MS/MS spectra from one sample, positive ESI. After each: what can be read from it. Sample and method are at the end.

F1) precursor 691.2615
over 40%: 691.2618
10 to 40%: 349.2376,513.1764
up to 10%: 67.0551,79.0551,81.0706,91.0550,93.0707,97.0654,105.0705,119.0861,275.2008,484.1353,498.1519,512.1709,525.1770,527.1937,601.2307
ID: Fragments with one fitting formula: 119.0861 C9H11+, 105.0705 C8H9+, 97.0654 C6H9O+, 81.0706 C6H9+. Energy setting: 27.5.

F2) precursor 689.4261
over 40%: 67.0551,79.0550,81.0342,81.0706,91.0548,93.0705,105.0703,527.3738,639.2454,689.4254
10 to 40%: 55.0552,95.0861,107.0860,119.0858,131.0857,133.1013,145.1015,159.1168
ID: Precursor loses C6H10O5 to 527.3738. Fragments with one fitting formula: 159.1168 C12H15+, 145.1015 C11H13+, 133.1013 C10H13+, 131.0857 C10H11+, 119.0858 C9H11+, 107.0860 C8H11+, 105.0703 C8H9+, 95.0861 C7H11+, 93.0705 C7H9+, 91.0548 C7H7+, 81.0706 C6H9+, 79.0550 C6H7+. Often a marker: 91.0548 (benzyl or tropylium); isomers are possible. Energy setting: 27.5.

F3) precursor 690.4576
over 40%: 67.0551 [C5H7+],81.0706 [C6H9+],91.0549 [C7H7+],133.1014 [C10H13+],253.1436 [C14H21O4+],291.1955 [C18H27O3+],365.2325 [C21H33O5+]
10 to 40%: 55.0552 [C4H7+],69.0707 [C5H9+],79.0549 [C6H7+],93.0704 [C7H9+],95.0861 [C7H11+],105.0704 [C8H9+],107.0860 [C8H11+],109.1016 [C8H13+],119.0859 [C9H11+],151.1119 [C10H15O+],273.1849 [C18H25O2+]
ID: Tentative composition C39H64NO9+. Energy setting: 27.5.

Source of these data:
Source given for the study: Robinia pseudoacacia
Instrument: Q Exactive
Project: Reference metabolome of Robinia pseudoacacia, several tissues, redundant spectra removed
